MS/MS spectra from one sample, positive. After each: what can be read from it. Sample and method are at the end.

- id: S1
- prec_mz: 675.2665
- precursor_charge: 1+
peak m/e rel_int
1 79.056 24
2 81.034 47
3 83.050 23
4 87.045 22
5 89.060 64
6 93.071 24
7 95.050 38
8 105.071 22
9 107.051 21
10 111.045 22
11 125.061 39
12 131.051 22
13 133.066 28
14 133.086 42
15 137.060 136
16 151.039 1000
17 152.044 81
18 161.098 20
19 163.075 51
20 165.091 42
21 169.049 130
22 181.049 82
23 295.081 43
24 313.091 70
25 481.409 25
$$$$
Tentatively COc1cc(CC(CO)C(CO)Cc2ccc(OC3OC(COC(=O)c4ccc(O)c(OC)c4)C(O)C(O)C3O)c(OC)c2)ccc1O or a related isomer (C34H42O14, [M+H]+). Likely class: Lignan glycosides. Estimated probability 0.52. Eluted at 3.2 min.
Assigned peaks: 81.034 = C5H5O+; 89.060 = C4H9O2+; 137.060 = C8H9O2+; 151.039 = C8H7O3+; 163.075 = C10H11O2+; 165.091 = C10H13O2+; 169.049 = C8H9O4+; 181.049 = C9H9O4+; 295.081 = C14H15O7+; 313.091 = C14H17O8+
Structure candidates for C34H42O14 [M+H]+, most likely first: COc1cc(CC(CO)C(CO)Cc2ccc(OC3OC(COC(=O)c4ccc(O)c(OC)c4)C(O)C(O)C3O)c(OC)c2)ccc1O (0.41); other (0.59)

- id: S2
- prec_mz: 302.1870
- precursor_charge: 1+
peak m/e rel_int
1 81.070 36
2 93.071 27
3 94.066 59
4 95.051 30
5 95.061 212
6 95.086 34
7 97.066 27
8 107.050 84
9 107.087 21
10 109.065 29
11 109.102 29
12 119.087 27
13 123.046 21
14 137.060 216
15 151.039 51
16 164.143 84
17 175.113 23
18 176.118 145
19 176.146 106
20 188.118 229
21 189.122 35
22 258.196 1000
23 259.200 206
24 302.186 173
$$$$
Precursor loses CO2 to 258.196. Ranked ion formulas (unconfirmed): C17H24N3O2+, score 0.64. If right, neutral C17H23N3O2, [M+H]+. Assuming C17H24N3O2+: peaks explained: 258.196 C16H24N3+, 188.118 C11H14N3+, 176.118 C10H14N3+, 164.143 C11H18N+, 137.060 C8H9O2+, 107.050 C7H7O+, 95.061 C5H7N2+, 94.066 C6H8N+. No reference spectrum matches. Eluted at 3.3 min.

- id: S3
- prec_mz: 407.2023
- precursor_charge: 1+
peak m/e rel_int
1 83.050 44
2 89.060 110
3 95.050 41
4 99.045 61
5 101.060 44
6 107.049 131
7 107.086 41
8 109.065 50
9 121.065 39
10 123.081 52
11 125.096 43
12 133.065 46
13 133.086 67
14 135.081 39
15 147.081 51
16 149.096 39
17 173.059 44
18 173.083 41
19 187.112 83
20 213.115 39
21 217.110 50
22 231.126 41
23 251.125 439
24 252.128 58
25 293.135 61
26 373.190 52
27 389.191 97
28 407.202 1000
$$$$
Likely formula C20H32O7 ([M+Na]+, ion C20H32NaO7+). This scan alone may not settle the call. Estimated probability 0.82. Eluted at 3.3 min.
Assigned peaks: 83.050 = C5H7O+; 89.060 = C4H9O2+; 95.050 = C6H7O+; 99.045 = C5H7O2+; 101.060 = C5H9O2+; 107.049 = C7H7O+; 107.086 = C8H11+; 109.065 = C7H9O+; 121.065 = C8H9O+; 123.081 = C8H11O+; 125.096 = C8H13O+; 133.065 = C9H9O+; 135.081 = C9H11O+; 147.081 = C10H11O+; 149.096 = C10H13O+; 173.059 = C11H9O2+; 187.112 = C13H15O+; 251.125 = C12H20NaO4+; 293.135 = C14H22NaO5+; 407.202 = C20H32NaO7+ precursor

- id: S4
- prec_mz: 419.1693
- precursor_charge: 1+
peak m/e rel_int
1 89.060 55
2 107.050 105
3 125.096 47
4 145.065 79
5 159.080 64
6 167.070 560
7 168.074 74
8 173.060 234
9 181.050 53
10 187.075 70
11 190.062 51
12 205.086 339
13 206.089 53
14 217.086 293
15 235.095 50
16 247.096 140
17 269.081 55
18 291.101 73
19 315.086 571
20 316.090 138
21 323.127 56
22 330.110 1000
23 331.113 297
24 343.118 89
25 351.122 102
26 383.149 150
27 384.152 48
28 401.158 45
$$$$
[M+H]+ of C22H26O8; probably syringaresinol, COc1cc(C2OCC3C(c4cc(OC)c(O)c(OC)c4)OCC23)cc(OC)c1O or a near isomer. Estimated probability 0.80. Eluted at 3.3 min.
Assigned peaks: 89.060 = C4H9O2+; 107.050 = C7H7O+; 125.096 = C8H13O+; 145.065 = C10H9O+; 159.080 = C11H11O+; 167.070 = C9H11O3+; 173.060 = C11H9O2+; 181.050 = C9H9O4+; 187.075 = C12H11O2+; 205.086 = C12H13O3+; 217.086 = C13H13O3+; 247.096 = C14H15O4+; 269.081 = C16H13O4+; 291.101 = C19H15O3+; 315.086 = C17H15O6+; 323.127 = C20H19O4+ (C2H8O4 lost); 330.110 = C18H18O6+•; 343.118 = C19H19O6+ (C3H8O2 lost); 351.122 = C21H19O5+ (CH8O3 lost); 383.149 = C22H23O6+ (2 H2O lost); 401.158 = C22H25O7+ (H2O lost)
Structure candidates for C22H26O8 [M+H]+, most likely first: syringaresinol, COc1cc(C2OCC3C(c4cc(OC)c(O)c(OC)c4)OCC23)cc(OC)c1O (0.33); other (0.67)

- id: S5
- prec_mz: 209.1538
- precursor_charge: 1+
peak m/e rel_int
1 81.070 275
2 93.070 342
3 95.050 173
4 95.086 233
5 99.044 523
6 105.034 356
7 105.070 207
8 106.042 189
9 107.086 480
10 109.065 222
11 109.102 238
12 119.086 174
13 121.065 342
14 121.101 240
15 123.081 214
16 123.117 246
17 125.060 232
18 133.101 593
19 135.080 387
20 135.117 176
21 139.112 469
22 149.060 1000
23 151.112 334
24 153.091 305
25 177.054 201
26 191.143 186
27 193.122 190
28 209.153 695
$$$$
Likely formula C13H20O2 ([M+H]+, ion C13H21O2+). Estimated probability 0.84. Eluted at 3.3 min.
Assigned peaks: 81.070 = C6H9+; 93.070 = C7H9+; 95.050 = C6H7O+; 95.086 = C7H11+; 99.044 = C5H7O2+; 105.034 = C7H5O+; 105.070 = C8H9+; 106.042 = C7H6O+•; 107.086 = C8H11+; 109.065 = C7H9O+; 109.102 = C8H13+; 119.086 = C9H11+ (C4H10O2 lost); 121.065 = C8H9O+ (C5H12O lost); 121.101 = C9H13+ (C4H8O2 lost); 123.081 = C8H11O+ (C5H10O lost); 123.117 = C9H15+ (C4H6O2 lost); 125.060 = C7H9O2+ (C6H12 lost); 135.080 = C9H11O+ (C4H10O lost); 135.117 = C10H15+ (C3H6O2 lost); 139.112 = C9H15O+ (C4H6O lost); 151.112 = C10H15O+ (C3H6O lost); 153.091 = C9H13O2+ (C4H8 lost); 191.143 = C13H19O+ (H2O lost); 193.122 = C12H17O2+ (CH4 lost); 209.153 = C13H21O2+ precursor
Structure candidates for C13H20O2 [M+H]+, most likely first: CC(=O)C=CC12OC1(C)CCCC2(C)C (0.08); hydroxy-beta-ionone, CC(=O)C=CC1=C(C)CC(O)CC1(C)C (0.06); other (0.86)

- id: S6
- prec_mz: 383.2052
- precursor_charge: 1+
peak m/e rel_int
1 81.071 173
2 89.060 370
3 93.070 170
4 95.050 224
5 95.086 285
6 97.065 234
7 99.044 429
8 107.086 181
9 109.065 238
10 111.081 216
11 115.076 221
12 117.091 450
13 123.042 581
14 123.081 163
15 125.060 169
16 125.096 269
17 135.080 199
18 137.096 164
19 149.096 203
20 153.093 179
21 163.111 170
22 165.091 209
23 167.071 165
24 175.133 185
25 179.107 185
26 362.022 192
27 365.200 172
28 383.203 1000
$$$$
Fragments with one fitting formula: 167.071 C9H11O3+, 137.096 C9H13O+, 125.060 C7H9O2+, 123.081 C8H11O+, 117.091 C6H13O2+, 115.076 C6H11O2+, 111.081 C7H11O+, 109.065 C7H9O+, 107.086 C8H11+, 99.044 C5H7O2+, 97.065 C6H9O+, 95.086 C7H11+, 95.050 C6H7O+, 93.070 C7H9+, 89.060 C4H9O2+, 81.071 C6H9+. Formula: undetermined. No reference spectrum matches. Eluted at 3.3 min.

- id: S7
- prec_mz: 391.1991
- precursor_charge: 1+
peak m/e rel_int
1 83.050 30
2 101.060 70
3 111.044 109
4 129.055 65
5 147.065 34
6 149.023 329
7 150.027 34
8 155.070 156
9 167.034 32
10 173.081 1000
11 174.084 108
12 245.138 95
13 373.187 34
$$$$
Fragments with one fitting formula: 111.044 C6H7O2+, 101.060 C5H9O2+. Formula: undetermined. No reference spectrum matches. Eluted at 3.3 min.

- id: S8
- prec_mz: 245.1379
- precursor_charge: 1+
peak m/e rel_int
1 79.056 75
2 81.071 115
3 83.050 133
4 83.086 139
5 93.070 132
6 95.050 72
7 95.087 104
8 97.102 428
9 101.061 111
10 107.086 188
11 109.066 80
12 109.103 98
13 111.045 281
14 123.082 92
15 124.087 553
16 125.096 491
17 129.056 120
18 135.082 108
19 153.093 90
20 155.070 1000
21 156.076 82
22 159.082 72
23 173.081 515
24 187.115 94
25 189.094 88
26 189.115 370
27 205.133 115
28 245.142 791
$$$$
Precursor loses C6H10O5 to 83.086. Fragments with one fitting formula: 125.096 C8H13O+, 111.045 C6H7O2+, 107.086 C8H11+, 97.102 C7H13+, 93.070 C7H9+, 83.086 C6H11+, 83.050 C5H7O+. Formula: undetermined. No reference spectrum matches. Eluted at 3.4 min.

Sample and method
Listed for the study as a whole: Homo sapiens, environmental samples
Acquired on: Orbitrap (Q-Exactive)
Preparation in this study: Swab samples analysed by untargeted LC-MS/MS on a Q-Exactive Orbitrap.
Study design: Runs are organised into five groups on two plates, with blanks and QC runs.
Material: swab
